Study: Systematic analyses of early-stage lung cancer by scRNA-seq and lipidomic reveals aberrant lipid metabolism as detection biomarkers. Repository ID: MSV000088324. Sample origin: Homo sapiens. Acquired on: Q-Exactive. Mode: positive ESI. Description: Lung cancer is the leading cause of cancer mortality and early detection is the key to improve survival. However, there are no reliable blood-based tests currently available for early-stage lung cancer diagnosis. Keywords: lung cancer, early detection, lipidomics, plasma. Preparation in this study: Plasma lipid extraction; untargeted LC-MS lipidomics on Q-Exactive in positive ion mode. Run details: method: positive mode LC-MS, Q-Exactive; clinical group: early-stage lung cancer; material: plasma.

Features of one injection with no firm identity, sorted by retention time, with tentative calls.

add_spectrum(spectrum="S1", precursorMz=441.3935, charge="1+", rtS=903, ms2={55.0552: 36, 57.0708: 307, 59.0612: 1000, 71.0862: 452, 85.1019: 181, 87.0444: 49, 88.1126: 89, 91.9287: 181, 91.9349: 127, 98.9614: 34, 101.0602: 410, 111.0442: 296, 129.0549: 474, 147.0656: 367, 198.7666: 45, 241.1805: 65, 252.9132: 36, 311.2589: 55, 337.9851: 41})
C27H53O4+; most likely C27H52O4 as [M+H]+. No structure assigned. Likely class: Fatty Acyls. Estimated probability 0.90.
Candidates for C27H52O4 [M+H]+, with the chance of each: CCCCCCCCCCCCCOC(=O)CCCCC(=O)OCCCCCCCC (in silico): 0.14 | none of these: 0.86
Fragment ions: 57.0708 = C4H9+ | 71.0862 = C5H11+ | 85.1019 = C6H13+ | 87.0444 = C4H7O2+ | 101.0602 = C5H9O2+ | 111.0442 = C6H7O2+ | 129.0549 = C6H9O3+ | 147.0656 = C6H11O4+ | 241.1805 = C14H25O3+ | 311.2589 = C19H35O3+

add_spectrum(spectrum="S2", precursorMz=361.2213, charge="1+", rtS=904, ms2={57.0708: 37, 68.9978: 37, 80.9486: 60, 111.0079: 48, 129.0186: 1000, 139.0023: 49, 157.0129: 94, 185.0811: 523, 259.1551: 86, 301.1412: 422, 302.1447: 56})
[M+H]+ of C18H32O7, probably Tributyl citrate, CCCCOC(=O)CC(O)(CC(=O)OCCCC)C(=O)OCCCC. Estimated probability 0.86.
Candidates for C18H32O7 [M+H]+, with the chance of each: Tributyl citrate, CCCCOC(=O)CC(O)(CC(=O)OCCCC)C(=O)OCCCC: 0.86 | tris(2-methylpropyl) 2-hydroxypropane-1,2,3-tricarboxylate, CC(C)COC(=O)CC(O)(CC(=O)OCC(C)C)C(=O)OCC(C)C: 0.04 | none of these: 0.10
Fragment ions: 111.0079 = C5H3O3+ | 129.0186 = C5H5O4+ | 157.0129 = C6H5O5+ | 185.0811 = C9H13O4+ | 259.1551 = C13H23O5+

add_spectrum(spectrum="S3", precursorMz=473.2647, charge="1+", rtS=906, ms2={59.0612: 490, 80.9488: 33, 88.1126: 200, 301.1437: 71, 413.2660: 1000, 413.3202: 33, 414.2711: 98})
Small ions: 88.1126 C5H14N+, 59.0612 C2H7N2+. No formula scored well. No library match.

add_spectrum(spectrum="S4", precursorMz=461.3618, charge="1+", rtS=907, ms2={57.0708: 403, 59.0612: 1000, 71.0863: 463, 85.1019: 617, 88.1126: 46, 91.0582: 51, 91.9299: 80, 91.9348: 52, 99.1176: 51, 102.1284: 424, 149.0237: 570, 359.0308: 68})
C29H49O4+; most likely C29H48O4 as [M+H]+. No structure assigned. Likely class: Benzene and substituted derivatives. Estimated probability 0.86.
Candidates for C29H48O4 [M+H]+, with the chance of each: CC(C)CCCCCCCCOC(=O)c1ccccc1C(=O)OCCCCCCCC(C)C: 0.10 | 1-O-decyl 2-O-undecyl benzene-1,2-dicarboxylate, CCCCCCCCCCCOC(=O)c1ccccc1C(=O)OCCCCCCCCCC: 0.08 | CC(C)CCCCCCCCCCOC(=O)c1ccccc1C(=O)OCCCCCC(C)C: 0.05 | 1-O-decyl 2-O-(9-methyldecyl) benzene-1,2-dicarboxylate, CCCCCCCCCCOC(=O)c1ccccc1C(=O)OCCCCCCCCC(C)C: 0.04 | 2-O-(8-methylnonyl) 1-O-undecyl benzene-1,2-dicarboxylate, CCCCCCCCCCCOC(=O)c1ccccc1C(=O)OCCCCCCCC(C)C: 0.03 | none of these: 0.70
Fragment ions: 57.0708 = C4H9+ | 71.0863 = C5H11+ | 85.1019 = C6H13+ | 99.1176 = C7H15+ | 149.0237 = C8H5O3+

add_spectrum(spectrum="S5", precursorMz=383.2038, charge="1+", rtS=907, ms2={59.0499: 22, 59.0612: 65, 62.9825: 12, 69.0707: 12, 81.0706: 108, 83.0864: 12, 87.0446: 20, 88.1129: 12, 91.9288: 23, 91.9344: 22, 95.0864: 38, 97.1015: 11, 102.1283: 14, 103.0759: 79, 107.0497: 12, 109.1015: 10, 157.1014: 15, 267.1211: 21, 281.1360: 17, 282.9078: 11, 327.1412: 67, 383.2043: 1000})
[M+Na]+ of C18H32O7, probably Tributyl citrate, CCCCOC(=O)CC(O)(CC(=O)OCCCC)C(=O)OCCCC. This scan alone may not settle the call. Estimated probability 0.72.
Candidates for C18H32O7 [M+Na]+, with the chance of each: Tributyl citrate, CCCCOC(=O)CC(O)(CC(=O)OCCCC)C(=O)OCCCC: 0.72 | none of these: 0.28
Fragment ions: 59.0499 = C3H7O+ | 69.0707 = C5H9+ | 81.0706 = C6H9+ | 83.0864 = C6H11+ | 87.0446 = C4H7O2+ | 95.0864 = C7H11+ | 97.1015 = C7H13+ | 103.0759 = C5H11O2+ | 107.0497 = C7H7O+ | 109.1015 = C8H13+ | 157.1014 = C12H13+ | 267.1211 = C12H20NaO5+ | 327.1412 = C14H24NaO7+ (loss of C4H8) | 383.2043 = C18H32NaO7+ (precursor)

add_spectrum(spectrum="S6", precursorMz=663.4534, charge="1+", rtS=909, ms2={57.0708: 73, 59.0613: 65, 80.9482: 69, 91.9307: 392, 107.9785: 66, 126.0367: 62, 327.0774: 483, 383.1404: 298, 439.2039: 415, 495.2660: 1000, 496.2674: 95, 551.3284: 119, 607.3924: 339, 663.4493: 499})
Likely Tris(2,4-di-tert-butylphenyl)phosphate, CC(C)(C)c1ccc(OP(=O)(Oc2ccc(C(C)(C)C)cc2C(C)(C)C)Oc2ccc(C(C)(C)C)cc2C(C)(C)C)c(C(C)(C)C)c1 or a close isomer (C42H63O4P, [M+H]+). Likely class: Organic phosphoric acids and derivatives. Estimated probability 0.76.
Candidates for C42H63O4P [M+H]+, with the chance of each: Tris(2,4-di-tert-butylphenyl)phosphate, CC(C)(C)c1ccc(OP(=O)(Oc2ccc(C(C)(C)C)cc2C(C)(C)C)Oc2ccc(C(C)(C)C)cc2C(C)(C)C)c(C(C)(C)C)c1: 0.41 | none of these: 0.59
Fragment ions: 57.0708 = C4H9+ | 327.0774 = C18H16O4P+ | 383.1404 = C22H24O4P+ | 439.2039 = C26H32O4P+ | 495.2660 = C30H40O4P+ | 551.3284 = C34H48O4P+ | 607.3924 = C38H56O4P+ (loss of C4H8) | 663.4493 = C42H64O4P+ (precursor)

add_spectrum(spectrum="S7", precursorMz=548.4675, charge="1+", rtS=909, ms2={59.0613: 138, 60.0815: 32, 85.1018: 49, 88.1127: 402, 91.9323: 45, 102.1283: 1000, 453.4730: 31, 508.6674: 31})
Small ions: 102.1283 C6H16N+, 88.1127 C5H14N+, 59.0613 C2H7N2+. No formula scored well. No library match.

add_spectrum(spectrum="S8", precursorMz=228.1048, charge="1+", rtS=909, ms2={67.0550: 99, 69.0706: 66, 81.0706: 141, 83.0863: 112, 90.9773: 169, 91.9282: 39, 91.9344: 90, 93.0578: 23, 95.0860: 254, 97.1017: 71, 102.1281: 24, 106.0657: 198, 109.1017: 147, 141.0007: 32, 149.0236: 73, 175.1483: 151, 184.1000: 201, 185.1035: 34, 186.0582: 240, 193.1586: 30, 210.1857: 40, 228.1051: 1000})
Tentative composition C11H18NO2S+. This spectrum alone may not be enough to confirm it. Estimated probability 0.71.
Fragment ions: 67.0550 = C5H7+ | 69.0706 = C5H9+ | 81.0706 = C6H9+ | 83.0863 = C6H11+ | 95.0860 = C7H11+ | 97.1017 = C7H13+ | 106.0657 = C7H8N+ | 109.1017 = C8H13+ | 141.0007 = C6H5O2S+ (loss of C5H13N) | 186.0582 = C8H12NO2S+ (loss of C3H6) | 228.1051 = C11H18NO2S+ (precursor)

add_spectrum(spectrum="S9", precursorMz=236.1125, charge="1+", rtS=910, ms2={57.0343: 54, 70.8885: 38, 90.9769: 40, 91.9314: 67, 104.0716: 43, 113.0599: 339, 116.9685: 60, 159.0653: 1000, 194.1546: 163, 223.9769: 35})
Likely triacetin, CC(=O)OCC(COC(C)=O)OC(C)=O or a close isomer (C9H14O6, [M+NH4]+). Estimated probability 0.82.
Candidates for C9H14O6 [M+NH4]+, with the chance of each: triacetin, CC(=O)OCC(COC(C)=O)OC(C)=O: 0.41 | 1,1-diacetyloxypropan-2-yl acetate, CC(=O)OC(C)C(OC(C)=O)OC(C)=O: 0.04 | none of these: 0.55
Fragment ions: 57.0343 = C3H5O+ | 113.0599 = C6H9O2+ | 159.0653 = C7H11O4+ (loss of C2H7NO2)

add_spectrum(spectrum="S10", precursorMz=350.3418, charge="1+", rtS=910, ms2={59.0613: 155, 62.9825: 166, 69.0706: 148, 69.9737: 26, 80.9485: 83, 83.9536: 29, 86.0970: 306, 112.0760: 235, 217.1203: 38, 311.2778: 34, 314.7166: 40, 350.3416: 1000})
C23H44NO+; most likely C23H43NO as [M+H]+. No structure assigned. Likely class: Piperidines. Estimated probability 0.86.
Fragment ions: 69.0706 = C5H9+ | 86.0970 = C5H12N+ | 112.0760 = C6H10NO+ | 350.3416 = C23H44NO+ (precursor)

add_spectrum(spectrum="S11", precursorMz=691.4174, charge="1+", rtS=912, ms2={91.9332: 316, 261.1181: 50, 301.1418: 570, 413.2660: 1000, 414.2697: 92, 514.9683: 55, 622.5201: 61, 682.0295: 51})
C40H60NaO8+; most likely C40H60O8 as [M+Na]+. No structure assigned. This scan alone may not settle the call. Estimated probability 0.76.
Candidates for C40H60O8 [M+Na]+, with the chance of each: CCC(C)C(=O)c1c(O)c(CC=C(C)C)c(O)c(C(CCCCC(C)C)c2c(O)c(CC=C(C)C)c(O)c(C(O)C(C)CC)c2O)c1O (in silico): 0.12 | none of these: 0.88

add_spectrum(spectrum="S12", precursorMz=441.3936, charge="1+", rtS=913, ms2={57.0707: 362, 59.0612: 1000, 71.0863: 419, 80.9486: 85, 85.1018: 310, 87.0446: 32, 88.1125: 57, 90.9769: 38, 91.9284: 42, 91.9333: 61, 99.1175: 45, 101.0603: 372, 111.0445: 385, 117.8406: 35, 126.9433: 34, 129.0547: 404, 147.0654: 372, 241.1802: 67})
C27H53O4+; most likely C27H52O4 as [M+H]+. No structure assigned. Likely class: Fatty Acyls. Estimated probability 0.90.
Candidates for C27H52O4 [M+H]+, with the chance of each: CCCCCCCCCCCCCOC(=O)CCCCC(=O)OCCCCCCCC (in silico): 0.14 | none of these: 0.86
Fragment ions: 57.0707 = C4H9+ | 71.0863 = C5H11+ | 85.1018 = C6H13+ | 99.1175 = C7H15+ | 101.0603 = C5H9O2+ | 111.0445 = C6H7O2+ | 129.0547 = C6H9O3+ | 147.0654 = C6H11O4+ | 241.1802 = C14H25O3+

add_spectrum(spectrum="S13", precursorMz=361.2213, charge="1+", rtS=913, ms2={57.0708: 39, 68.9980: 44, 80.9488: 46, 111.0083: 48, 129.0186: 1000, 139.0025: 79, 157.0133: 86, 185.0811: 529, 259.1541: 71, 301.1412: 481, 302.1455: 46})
[M+H]+ of C18H32O7, probably Tributyl citrate, CCCCOC(=O)CC(O)(CC(=O)OCCCC)C(=O)OCCCC. Likely class: Carboxylic acids and derivatives. Estimated probability 0.86.
Candidates for C18H32O7 [M+H]+, with the chance of each: Tributyl citrate, CCCCOC(=O)CC(O)(CC(=O)OCCCC)C(=O)OCCCC: 0.86 | tris(2-methylpropyl) 2-hydroxypropane-1,2,3-tricarboxylate, CC(C)COC(=O)CC(O)(CC(=O)OCC(C)C)C(=O)OCC(C)C: 0.04 | none of these: 0.10
Fragment ions: 68.9980 = C3HO2+ | 111.0083 = C5H3O3+ | 129.0186 = C5H5O4+ | 157.0133 = C6H5O5+ | 185.0811 = C9H13O4+ | 259.1541 = C13H23O5+

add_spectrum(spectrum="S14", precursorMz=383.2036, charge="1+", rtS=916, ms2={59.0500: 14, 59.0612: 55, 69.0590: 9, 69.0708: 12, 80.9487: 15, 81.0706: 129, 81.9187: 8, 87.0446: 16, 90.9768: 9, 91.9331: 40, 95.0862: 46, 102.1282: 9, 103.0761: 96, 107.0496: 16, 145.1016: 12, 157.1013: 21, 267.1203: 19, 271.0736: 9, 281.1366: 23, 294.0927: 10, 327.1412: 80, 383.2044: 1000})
[M+Na]+ of C18H32O7, probably Tributyl citrate, CCCCOC(=O)CC(O)(CC(=O)OCCCC)C(=O)OCCCC. This scan alone may not settle the call. Estimated probability 0.73.
Candidates for C18H32O7 [M+Na]+, with the chance of each: Tributyl citrate, CCCCOC(=O)CC(O)(CC(=O)OCCCC)C(=O)OCCCC: 0.73 | none of these: 0.27
Fragment ions: 59.0500 = C3H7O+ | 69.0708 = C5H9+ | 81.0706 = C6H9+ | 87.0446 = C4H7O2+ | 95.0862 = C7H11+ | 103.0761 = C5H11O2+ | 107.0496 = C7H7O+ | 145.1016 = C11H13+ | 157.1013 = C12H13+ | 267.1203 = C12H20NaO5+ | 327.1412 = C14H24NaO7+ (loss of C4H8) | 383.2044 = C18H32NaO7+ (precursor)

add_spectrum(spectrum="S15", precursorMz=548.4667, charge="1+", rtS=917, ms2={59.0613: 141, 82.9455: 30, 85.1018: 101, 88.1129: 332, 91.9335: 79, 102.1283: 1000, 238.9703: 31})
Small ions: 102.1283 C6H16N+, 88.1129 C5H14N+, 85.1018 C6H13+, 59.0613 C2H7N2+. No formula scored well. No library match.

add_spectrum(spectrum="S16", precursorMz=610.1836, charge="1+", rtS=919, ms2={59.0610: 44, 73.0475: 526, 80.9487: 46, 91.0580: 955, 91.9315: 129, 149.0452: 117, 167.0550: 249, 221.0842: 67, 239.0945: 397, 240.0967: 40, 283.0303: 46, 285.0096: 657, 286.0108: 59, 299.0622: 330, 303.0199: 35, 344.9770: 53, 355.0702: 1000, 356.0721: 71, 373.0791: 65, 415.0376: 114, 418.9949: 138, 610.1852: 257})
Reads as siloxane background ion. Estimated probability 0.95.

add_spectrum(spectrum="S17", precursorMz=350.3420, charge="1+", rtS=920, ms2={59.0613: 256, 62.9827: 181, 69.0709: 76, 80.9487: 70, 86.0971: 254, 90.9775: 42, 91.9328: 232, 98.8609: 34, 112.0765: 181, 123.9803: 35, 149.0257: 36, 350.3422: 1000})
Tentative composition C23H44NO+.

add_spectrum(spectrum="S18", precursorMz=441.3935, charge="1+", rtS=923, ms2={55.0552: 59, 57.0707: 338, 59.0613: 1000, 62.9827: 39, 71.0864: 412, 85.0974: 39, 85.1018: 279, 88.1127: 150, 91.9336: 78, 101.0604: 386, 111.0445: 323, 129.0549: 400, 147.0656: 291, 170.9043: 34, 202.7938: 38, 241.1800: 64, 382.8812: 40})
C27H53O4+; most likely C27H52O4 as [M+H]+. No structure assigned. Likely class: Fatty Acyls. Estimated probability 0.89.
Candidates for C27H52O4 [M+H]+, with the chance of each: CCCCCCCCCCCCCOC(=O)CCCCC(=O)OCCCCCCCC (in silico): 0.14 | none of these: 0.86
Fragment ions: 55.0552 = C4H7+ | 57.0707 = C4H9+ | 71.0864 = C5H11+ | 85.1018 = C6H13+ | 101.0604 = C5H9O2+ | 111.0445 = C6H7O2+ | 129.0549 = C6H9O3+ | 147.0656 = C6H11O4+ | 241.1800 = C14H25O3+

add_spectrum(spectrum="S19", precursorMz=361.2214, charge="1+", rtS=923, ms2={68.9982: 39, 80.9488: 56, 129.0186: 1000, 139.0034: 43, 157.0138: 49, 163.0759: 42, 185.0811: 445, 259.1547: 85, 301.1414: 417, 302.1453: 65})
[M+H]+ of C18H32O7, probably Tributyl citrate, CCCCOC(=O)CC(O)(CC(=O)OCCCC)C(=O)OCCCC. Likely class: Carboxylic acids and derivatives. Estimated probability 0.86.
Candidates for C18H32O7 [M+H]+, with the chance of each: Tributyl citrate, CCCCOC(=O)CC(O)(CC(=O)OCCCC)C(=O)OCCCC: 0.86 | tris(2-methylpropyl) 2-hydroxypropane-1,2,3-tricarboxylate, CC(C)COC(=O)CC(O)(CC(=O)OCC(C)C)C(=O)OCC(C)C: 0.04 | none of these: 0.10
Fragment ions: 129.0186 = C5H5O4+ | 157.0138 = C6H5O5+ | 163.0759 = C10H11O2+ | 185.0811 = C9H13O4+ | 259.1547 = C13H23O5+

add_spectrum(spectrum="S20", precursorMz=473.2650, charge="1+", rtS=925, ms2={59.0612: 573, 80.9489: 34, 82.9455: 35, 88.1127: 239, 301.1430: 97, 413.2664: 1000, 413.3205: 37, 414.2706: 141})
Small ions: 88.1127 C5H14N+, 59.0612 C2H7N2+. No formula scored well. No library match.

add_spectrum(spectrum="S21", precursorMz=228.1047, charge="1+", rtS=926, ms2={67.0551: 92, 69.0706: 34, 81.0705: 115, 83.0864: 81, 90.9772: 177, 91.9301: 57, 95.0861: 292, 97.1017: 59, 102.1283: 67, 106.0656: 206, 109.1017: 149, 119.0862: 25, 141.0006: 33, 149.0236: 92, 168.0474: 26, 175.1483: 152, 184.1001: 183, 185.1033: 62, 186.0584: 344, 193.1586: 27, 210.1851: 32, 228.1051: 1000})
Tentative composition C11H18NO2S+. This spectrum alone may not be enough to confirm it. Estimated probability 0.69.
Fragment ions: 67.0551 = C5H7+ | 69.0706 = C5H9+ | 81.0705 = C6H9+ | 83.0864 = C6H11+ | 95.0861 = C7H11+ | 97.1017 = C7H13+ | 106.0656 = C7H8N+ | 109.1017 = C8H13+ | 119.0862 = C9H11+ | 141.0006 = C6H5O2S+ (loss of C5H13N) | 168.0474 = C8H10NOS+ (loss of C3H8O) | 186.0584 = C8H12NO2S+ (loss of C3H6) | 228.1051 = C11H18NO2S+ (precursor)

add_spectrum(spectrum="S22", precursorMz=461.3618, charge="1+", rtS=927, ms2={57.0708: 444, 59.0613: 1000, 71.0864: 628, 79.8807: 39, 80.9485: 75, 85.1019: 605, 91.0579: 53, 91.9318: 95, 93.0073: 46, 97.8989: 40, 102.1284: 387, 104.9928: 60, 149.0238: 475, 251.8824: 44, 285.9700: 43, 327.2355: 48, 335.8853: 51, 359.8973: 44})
C29H49O4+; most likely C29H48O4 as [M+H]+. No structure assigned. This scan alone may not settle the call. Estimated probability 0.84.
Fragment ions: 57.0708 = C4H9+ | 71.0864 = C5H11+ | 85.1019 = C6H13+ | 149.0238 = C8H5O3+
